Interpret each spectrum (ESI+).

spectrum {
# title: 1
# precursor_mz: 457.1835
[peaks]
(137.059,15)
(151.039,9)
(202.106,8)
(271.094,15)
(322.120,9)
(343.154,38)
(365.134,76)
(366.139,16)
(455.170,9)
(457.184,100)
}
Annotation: C23H30NaO8+; most likely C23H30O8 as [M+Na]+. No structure assigned. RT 170 s.

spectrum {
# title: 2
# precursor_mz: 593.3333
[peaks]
(343.166,86) "C19H23N2O4+"
(344.173,100) "C19H24N2O4+•"
(345.177,29)
(346.181,4)
(468.249,17) "C26H34N3O5+"
(469.255,16)
(470.264,21)
(471.268,5)
(591.317,10)
(593.333,27) "C33H45N4O6+ precursor"
}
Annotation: C33H45N4O6+; most likely C33H44N4O6 as [M+H]+. No structure assigned. Class: Tetrapyrroles and derivatives. Estimated probability 0.88. RT 174 s.
Structure candidates for C33H44N4O6 [M+H]+, most likely first: CCC1=C(C)C(=O)NC1CC1=NC(=Cc2[nH]c(CC3NC(=O)C(CC)C3C)c(C)c2CCC(=O)O)C(CCC(=O)O)=C1C (in silico): 0.12; CCC=C(C)C(Cc1[nH]c(C=C2N=C(CC3NC(=O)C(C)=C3CC)C(C)=C2CCC(=O)O)c(CCC(=O)O)c1C)NC=O: 0.04; not listed: 0.84

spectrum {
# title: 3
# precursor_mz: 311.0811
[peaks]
(92.050,21) "C6H6N+ (piece *c1ccc(N)cc1)"
(108.045,39) "C6H6NO+"
(154.061,11) "C6H8N3O2+ (piece *Nc1cc(OC)nc(OC)n1)"
(156.011,38) "C6H6NO2S+ (piece *S(=O)(=O)c1ccc(N)cc1)"
(156.077,100) "C6H10N3O2+ (piece *Nc1cc(OC)nc(OC)n1)"
(157.079,7)
(173.059,9)
(218.023,9) "C6H8N3O4S+ (piece *S(=O)(=O)Nc1cc(OC)nc(OC)n1)"
(245.103,10) "C12H13N4O2+ (H2O2S lost)"
(311.081,15) "C12H15N4O4S+ precursor"
}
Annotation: [M+H]+ of C12H14N4O4S, probably Sulfadimethoxine, COc1cc(NS(=O)(=O)c2ccc(N)cc2)nc(OC)n1. Class: Benzene and substituted derivatives. Estimated probability 0.79. RT 176 s.
Structure candidates for C12H14N4O4S [M+H]+, most likely first: Sulfadimethoxine, COc1cc(NS(=O)(=O)c2ccc(N)cc2)nc(OC)n1: 0.79; sulphamoprine, COc1cc(OC)nc(NS(=O)(=O)c2ccc(N)cc2)n1: 0.09; Sulfadoxine, COc1ncnc(NS(=O)(=O)c2ccc(N)cc2)c1OC: 0.05; not listed: 0.07

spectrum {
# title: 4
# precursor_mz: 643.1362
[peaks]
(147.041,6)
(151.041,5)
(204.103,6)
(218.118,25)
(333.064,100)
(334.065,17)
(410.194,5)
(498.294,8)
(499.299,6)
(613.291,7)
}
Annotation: [2M+Na]+ of C12H14N4O4S, probably Sulfadimethoxine, COc1cc(NS(=O)(=O)c2ccc(N)cc2)nc(OC)n1. Another ion of the same compound would help confirm this. Estimated probability 0.71. RT 177 s.

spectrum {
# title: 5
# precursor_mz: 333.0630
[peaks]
(123.081,26) "C8H11O+"
(139.039,13) "C7H7O3+"
(143.072,10) "C8H10NNa+•"
(151.039,27) "C8H7O3+"
(151.074,38)
(152.047,22) "C9H7NNa+"
(167.070,100) "C9H11O3+"
(201.092,11)
(227.071,18)
(259.094,11)
}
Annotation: [M+Na]+ of C12H14N4O4S; best candidate, uncertain: Sulfadoxine, COc1ncnc(NS(=O)(=O)c2ccc(N)cc2)c1OC. A better scan would help confirm this. Estimated probability 0.54. RT 179 s.
Structure candidates for C12H14N4O4S [M+Na]+, most likely first: Sulfadoxine, COc1ncnc(NS(=O)(=O)c2ccc(N)cc2)c1OC: 0.54; Sulfadimethoxine, COc1cc(NS(=O)(=O)c2ccc(N)cc2)nc(OC)n1: 0.04; not listed: 0.42

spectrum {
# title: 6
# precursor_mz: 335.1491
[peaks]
(111.044,18) "C6H7O2+"
(123.081,38) "C8H11O+"
(137.060,18) "C8H9O2+"
(139.038,12)
(143.071,31) "C7H11O3+"
(151.039,32) "C8H7O3+"
(151.074,29)
(153.053,13)
(167.071,100) "C9H11O3+"
(217.085,11)
}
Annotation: C18H23O6+; most likely C18H22O6 as [M+H]+. No structure assigned. A better scan would help confirm this. Estimated probability 0.82. RT 180 s.

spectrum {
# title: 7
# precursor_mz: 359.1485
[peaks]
(151.039,60) "C8H7O3+"
(173.060,25) "C11H9O2+"
(190.063,14) "C11H10O3+•"
(205.085,38) "C12H13O3+"
(233.081,100) "C13H13O4+"
(234.085,18)
(279.102,16) "C18H15O3+ (C2H8O3 lost)"
(296.104,37) "C18H16O4+•"
(311.128,84) "C19H19O4+ (CH4O2 lost)"
(312.133,21)
}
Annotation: C20H23O6+; most likely C20H22O6 as [M+H]+. No structure assigned. Estimated probability 0.83. RT 182 s.
Structure candidates for C20H22O6 [M+H]+, most likely first: pinoresinol, COc1cc(C2OCC3C(c4ccc(O)c(OC)c4)OCC23)ccc1O: 0.13; COc1cc(C(=O)C2COC(c3ccc(O)c(OC)c3)C2C)ccc1O: 0.07; not listed: 0.80

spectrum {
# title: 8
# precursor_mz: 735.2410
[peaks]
(151.040,4)
(204.099,3)
(379.116,93) "C20H20NaO6+"
(379.177,2)
(380.120,18)
(381.131,100) "C20H22NaO6+"
(382.135,14)
(733.223,4)
(735.241,4) "C40H40NaO12+ precursor"
}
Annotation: Best ion formula, uncertain: C40H40NaO12+. Estimated probability 0.76. RT 185 s.

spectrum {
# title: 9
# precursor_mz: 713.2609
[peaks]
(137.059,18) "C8H9O2+"
(151.039,100) "C8H7O3+"
(152.042,9)
(233.081,77) "C13H13O4+"
(245.082,16)
(259.097,15) "C15H15O4+"
(277.086,14) "C18H13O3+"
(309.111,17)
(323.127,23) "C20H19O4+"
(369.133,25) "C21H21O6+"
}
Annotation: Best ion formula, uncertain: C40H41O12+. Estimated probability 0.59. RT 191 s.

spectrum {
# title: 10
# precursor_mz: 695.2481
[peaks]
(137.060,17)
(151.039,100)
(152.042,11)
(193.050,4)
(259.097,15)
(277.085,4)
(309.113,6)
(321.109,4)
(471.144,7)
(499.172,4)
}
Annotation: Low-mass fragments fit 151.039 C8H7O3+, 137.060 C8H9O2+. RT 194 s.

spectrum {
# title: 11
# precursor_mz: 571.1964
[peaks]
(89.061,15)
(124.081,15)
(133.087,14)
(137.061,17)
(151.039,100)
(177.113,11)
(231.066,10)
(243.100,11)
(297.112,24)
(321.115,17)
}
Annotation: No confident match or formula. RT 196 s.

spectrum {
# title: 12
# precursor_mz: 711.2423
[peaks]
(137.060,19) "C8H9O2+"
(151.039,100) "C8H7O3+"
(152.044,10)
(153.053,8)
(233.080,8) "C13H13O4+"
(259.095,9)
(297.110,10)
(311.123,8)
(357.132,7)
(499.178,11)
}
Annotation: Best ion formula, uncertain: C40H39O12+. A better scan would help confirm this. Estimated probability 0.78. RT 201 s.

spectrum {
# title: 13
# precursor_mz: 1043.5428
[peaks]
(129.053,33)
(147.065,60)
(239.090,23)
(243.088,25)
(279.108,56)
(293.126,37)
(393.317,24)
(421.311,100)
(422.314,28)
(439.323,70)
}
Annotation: Low-mass fragments fit 147.065 C6H11O4+. RT 204 s.

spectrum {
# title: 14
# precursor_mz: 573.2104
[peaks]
(137.060,50) "C8H9O2+"
(151.040,100) "C8H7O3+"
(152.043,7)
(175.039,15) "C10H7O3+"
(187.077,8)
(215.107,9) "C14H15O2+"
(219.066,7) "C12H11O4+"
(259.097,13) "C15H15O4+"
(297.110,9)
(309.113,11) "C19H17O4+"
}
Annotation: Best ion formula, uncertain: C33H33O9+. Estimated probability 0.75. RT 205 s.

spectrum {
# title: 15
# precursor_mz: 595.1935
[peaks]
(119.052,3)
(137.062,4)
(147.044,6) "C9H7O2+"
(151.038,12) "C8H7O3+"
(595.195,100) "C33H32NaO9+ precursor"
}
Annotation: Best ion formula, uncertain: C33H32NaO9+. Another ion of the same compound would help confirm this. Estimated probability 0.72. RT 206 s.

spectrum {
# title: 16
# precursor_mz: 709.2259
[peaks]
(137.059,10) "C8H9O2+"
(151.039,100) "C8H7O3+"
(152.042,11)
(323.094,6)
(362.116,11) "C22H18O5+•"
(365.137,6)
(455.147,10)
(467.150,8) "C29H23O6+"
(483.141,12)
(499.178,14)
}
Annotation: C40H37O12+; most likely C40H36O12 as [M+H]+. No structure assigned. Estimated probability 0.80. RT 208 s.

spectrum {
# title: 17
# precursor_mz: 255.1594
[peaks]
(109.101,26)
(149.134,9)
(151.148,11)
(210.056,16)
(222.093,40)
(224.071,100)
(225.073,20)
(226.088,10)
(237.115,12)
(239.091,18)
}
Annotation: The ion is C14H23O4+. A better scan would help confirm this. Some main peaks are unassigned, so the spectrum may be mixed. RT 213 s.

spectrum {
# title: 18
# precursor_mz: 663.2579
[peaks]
(137.060,100) "C8H9O2+"
(151.039,63) "C8H7O3+"
(191.070,26) "C11H11O3+"
(297.113,60) "C18H17O4+"
(309.113,14) "C19H17O4+"
(321.113,16) "C20H17O4+"
(323.128,16) "C20H19O4+"
(335.127,20) "C21H19O4+"
(347.128,16) "C22H19O4+"
(483.181,14) "C30H27O6+"
}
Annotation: Best ion formula, uncertain: C40H39O9+. Estimated probability 0.59. RT 218 s.

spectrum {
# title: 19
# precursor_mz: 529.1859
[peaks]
(137.060,93) "C8H9O2+"
(151.039,100) "C8H7O3+"
(153.054,29)
(317.120,55)
(318.122,19)
(321.113,17) "C20H17O4+"
(347.128,63) "C22H19O4+"
(348.131,19)
(349.143,44) "C22H21O4+"
(493.162,17)
}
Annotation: Best ion formula, uncertain: C31H29O8+. Estimated probability 0.79. RT 218 s.

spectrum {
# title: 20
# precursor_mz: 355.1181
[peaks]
(137.059,14) "C8H9O2+"
(151.040,100) "C8H7O3+"
(160.052,10)
(175.075,38) "C11H11O2+"
(203.071,58) "C12H11O3+"
(235.076,10) "C16H11O2+"
(263.069,13)
(297.078,11)
(312.100,29) "C18H16O5+•"
(323.094,14)
}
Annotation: C20H19O6+; most likely C20H18O6 as [M+H]+. No structure assigned. Estimated probability 0.85. RT 219 s.
Structure candidates for C20H18O6 [M+H]+, most likely first: Preussidone, COc1cc(C2=CC(=O)C(C)(c3ccc(O)c(OC)c3)C2=O)ccc1O: 0.19; COc1cc(C2Oc3c(OC)cc(C=CC=O)cc3C2C=O)ccc1O: 0.08; COc1cc(C=C(C=O)C(C=O)=Cc2ccc(O)c(OC)c2)ccc1O: 0.05; COc1cc(-c2oc(-c3ccc(O)c(OC)c3)c(C=O)c2C)ccc1O (in silico): 0.03; not listed: 0.65

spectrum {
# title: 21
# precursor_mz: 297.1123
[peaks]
(194.074,32) "C14H10O+•"
(205.065,42) "C15H9O+ (C3H8O3 lost)"
(222.067,43) "C15H10O2+•"
(233.061,32)
(237.090,71) "C16H13O2+ (C2H4O2 lost)"
(265.085,53)
(266.092,28)
(267.067,36)
(282.090,49) "C17H14O4+•"
(297.113,100) "C18H17O4+ precursor"
}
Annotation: C18H17O4+; most likely C18H16O4 as [M+H]+. No structure assigned. Estimated probability 0.78. RT 221 s.
Structure candidates for C18H16O4 [M+H]+, most likely first: 5-(4-hydroxy-3-methoxyphenyl)-3-methoxynaphthalen-2-ol, COc1cc(-c2cccc3cc(O)c(OC)cc23)ccc1O: 0.37; Dehydroxymethylailanthoidol, C=Cc1cc(OC)c2oc(-c3ccc(O)c(OC)c3)cc2c1: 0.11; 8-(4-hydroxy-3-methoxyphenyl)-3-methoxynaphthalen-2-ol, COc1cc(-c2cccc3cc(OC)c(O)cc23)ccc1O: 0.09; COc1ccc(C=Cc2cc(OC)c3ccoc3c2)cc1O: 0.05; COc1ccc(C=Cc2cc(OC)c3occc3c2)cc1O: 0.05; not listed: 0.33

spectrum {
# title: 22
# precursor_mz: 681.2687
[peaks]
(137.060,30) "C8H9O2+"
(151.039,100) "C8H7O3+"
(152.042,8)
(153.055,7) "C8H9O3+"
(191.070,5) "C11H11O3+"
(259.098,8)
(297.112,15) "C18H17O4+"
(307.098,4)
(309.111,4)
(325.106,4) "C19H17O5+"
}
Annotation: [M+H]+ of C40H40O10; best candidate, uncertain: Ramonanin B, (rel)-, C=C1C(c2ccc(O)c(OC)c2)OC(c2ccc(O)c(OC)c2)C12CCC1=C(C2)C(c2ccc(O)c(OC)c2)OC1c1ccc(O)c(OC)c1. Estimated probability 0.69. RT 221 s.
Structure candidates for C40H40O10 [M+H]+, most likely first: Ramonanin B, (rel)-, C=C1C(c2ccc(O)c(OC)c2)OC(c2ccc(O)c(OC)c2)C12CCC1=C(C2)C(c2ccc(O)c(OC)c2)OC1c1ccc(O)c(OC)c1: 0.69; not listed: 0.31

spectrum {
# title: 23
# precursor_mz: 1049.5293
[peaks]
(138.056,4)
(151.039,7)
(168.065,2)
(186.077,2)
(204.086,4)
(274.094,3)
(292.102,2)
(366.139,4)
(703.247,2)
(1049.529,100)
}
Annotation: The ion is C52H82NaO20+. Another ion of the same compound would help confirm this. RT 227 s.

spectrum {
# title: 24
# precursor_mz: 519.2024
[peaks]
(137.061,8)
(151.040,26) "C8H7O3+"
(173.060,8) "C11H9O2+"
(205.087,13) "C12H13O3+"
(233.081,100) "C13H13O4+"
(234.084,15)
(259.096,8)
(349.144,8) "C22H21O4+"
(473.199,17)
(474.198,7)
}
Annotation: Best ion formula, uncertain: C30H31O8+. Estimated probability 0.89. RT 228 s.

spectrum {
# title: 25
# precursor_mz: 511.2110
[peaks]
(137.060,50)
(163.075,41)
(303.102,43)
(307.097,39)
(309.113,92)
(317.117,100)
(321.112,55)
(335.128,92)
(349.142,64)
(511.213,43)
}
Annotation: Probably not a sample metabolite as such: calcium adduct ion, CaC18H39N4O8S+. Estimated probability 0.65. RT 231 s.

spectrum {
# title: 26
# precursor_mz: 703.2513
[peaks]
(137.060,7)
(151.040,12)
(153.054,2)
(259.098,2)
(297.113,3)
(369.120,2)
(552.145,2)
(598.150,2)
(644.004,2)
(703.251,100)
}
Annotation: Best ion formula, uncertain: C40H40NaO10+. RT 232 s.

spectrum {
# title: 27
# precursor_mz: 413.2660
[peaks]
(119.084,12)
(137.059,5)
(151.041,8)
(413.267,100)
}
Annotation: The ion is C24H38NaO4+. A better scan would help confirm this. RT 242 s.

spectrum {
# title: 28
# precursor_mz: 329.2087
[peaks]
(95.087,7)
(121.014,4)
(151.076,19) "C9H11O2+"
(152.077,5)
(181.048,7)
(203.107,8) "C13H15O2+"
(329.209,100) "C19H30NaO3+ precursor"
}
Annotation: Best ion formula, uncertain: C19H30NaO3+. A better scan would help confirm this. Estimated probability 0.71. RT 243 s.
Structure candidates for C19H30O3 [M+Na]+, most likely first: 8-Paradol, CCCCCCCCCC(=O)CCc1ccc(O)c(OC)c1: 0.21; not listed: 0.79

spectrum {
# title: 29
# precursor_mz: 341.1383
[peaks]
(151.040,73) "C8H7O3+"
(157.065,23) "C11H9O+"
(189.092,56) "C12H13O2+"
(217.087,49) "C13H13O3+"
(297.113,100) "C18H17O4+ (C2H4O lost)"
(298.117,37)
(310.121,21)
(325.107,63) "C19H17O5+ (CH4 lost)"
(326.113,32)
(341.136,32) "C20H21O5+ precursor"
}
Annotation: [M+H]+ of C20H20O5; best candidate, uncertain: alpha-guaiaconic acid, COc1cc(-c2oc(-c3ccc(O)c(OC)c3)c(C)c2C)ccc1O. Estimated probability 0.65. RT 246 s.
Structure candidates for C20H20O5 [M+H]+, most likely first: alpha-guaiaconic acid, COc1cc(-c2oc(-c3ccc(O)c(OC)c3)c(C)c2C)ccc1O: 0.65; COc1ccc(-c2oc(-c3ccc(OC)c(O)c3)c(C)c2C)cc1O: 0.08; COC=Cc1cc(OC)c2oc(-c3ccc(O)c(OC)c3)c(C)c2c1: 0.06; COc1cc(-c2oc(C)c(-c3ccc(O)c(OC)c3)c2C)ccc1O: 0.04; not listed: 0.17

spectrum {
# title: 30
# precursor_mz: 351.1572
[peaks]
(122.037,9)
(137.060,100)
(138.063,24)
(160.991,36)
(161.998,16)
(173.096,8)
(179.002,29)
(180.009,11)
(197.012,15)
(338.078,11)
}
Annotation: C20H24NaO4+; most likely C20H24O4 as [M+Na]+. No structure assigned. Some main peaks are unassigned, so the spectrum may be mixed. RT 253 s.

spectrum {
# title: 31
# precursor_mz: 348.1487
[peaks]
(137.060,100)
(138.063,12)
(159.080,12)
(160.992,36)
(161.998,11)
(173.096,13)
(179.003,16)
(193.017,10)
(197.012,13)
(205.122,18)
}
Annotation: Probably not a sample metabolite as such: calcium adduct ion, CaC17H26NO4+. Estimated probability 0.52. RT 253 s.

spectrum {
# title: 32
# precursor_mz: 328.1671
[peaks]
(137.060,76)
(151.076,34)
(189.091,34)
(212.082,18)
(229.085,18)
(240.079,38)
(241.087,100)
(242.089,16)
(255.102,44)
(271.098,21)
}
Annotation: Probably not a sample metabolite as such: calcium adduct ion, CaC14H28N2O4+. Estimated probability 0.60. RT 255 s.

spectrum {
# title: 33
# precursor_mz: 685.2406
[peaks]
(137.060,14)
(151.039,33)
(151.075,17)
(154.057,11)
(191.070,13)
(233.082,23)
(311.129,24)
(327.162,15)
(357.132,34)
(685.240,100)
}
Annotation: Low-mass fragments fit 151.075 C9H11O2+, 137.060 C8H9O2+. RT 258 s.

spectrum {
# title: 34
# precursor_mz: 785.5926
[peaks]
(321.260,4)
(339.269,10) "C24H35O+"
(355.267,5)
(357.278,100) "C24H37O2+"
(358.282,22)
(359.284,5)
(375.285,6)
(437.199,5)
(719.223,7)
(737.229,7)
}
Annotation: The ion is C48H81O8+. A better scan would help confirm this. Estimated probability 0.98. RT 262 s.
Structure candidates for C24H40O4 [2M+H]+, most likely first: Deoxycholic acid, CC(CCC(=O)O)C1CCC2C3CCC4CC(O)CCC4(C)C3CC(O)C12C: 0.30; ChenoDeoxyCholic acid, CC(CCC(=O)O)C1CCC2C3C(O)CC4CC(O)CCC4(C)C3CCC12C: 0.12; Hyodeoxycholic acid, CC(CCC(=O)O)C1CCC2C3CC(O)C4CC(O)CCC4(C)C3CCC12C: 0.05; CC(CCC(=O)O)C1CCC2C3CCC4CC(O)CCC4(C)C3C(O)CC12C: 0.04; 1beta,3alpha-Dihydroxy-5beta-cholan-24-oic Acid, CC(CCC(=O)O)C1CCC2C3CCC4CC(O)CC(O)C4(C)C3CCC12C: 0.03; not listed: 0.46
